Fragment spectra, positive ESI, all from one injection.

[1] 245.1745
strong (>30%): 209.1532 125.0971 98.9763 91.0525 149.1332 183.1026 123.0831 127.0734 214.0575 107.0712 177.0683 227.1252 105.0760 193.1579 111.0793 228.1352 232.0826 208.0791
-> Ion formula probably C13H25O4+. Some main peaks are unassigned, so the spectrum may be mixed. Eluted at 3.1 min.

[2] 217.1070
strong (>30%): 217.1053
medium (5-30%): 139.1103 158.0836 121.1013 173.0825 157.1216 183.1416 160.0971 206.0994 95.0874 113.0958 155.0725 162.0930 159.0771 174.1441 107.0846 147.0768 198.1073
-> No confident match or formula. Eluted at 3.1 min.

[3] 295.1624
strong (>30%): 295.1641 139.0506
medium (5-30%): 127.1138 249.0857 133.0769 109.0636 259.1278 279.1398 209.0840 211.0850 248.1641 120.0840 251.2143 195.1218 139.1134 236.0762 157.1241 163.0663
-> Not annotated. Eluted at 3.1 min.

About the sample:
Organism: Homo sapiens
Instrument: maXis
Study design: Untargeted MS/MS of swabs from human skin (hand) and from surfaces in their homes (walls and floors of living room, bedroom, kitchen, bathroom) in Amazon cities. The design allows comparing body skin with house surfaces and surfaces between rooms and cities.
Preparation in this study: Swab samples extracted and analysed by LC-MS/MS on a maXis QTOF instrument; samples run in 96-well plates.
Sample: material: skin of right hand
Project: Amazon skin and environmental samples
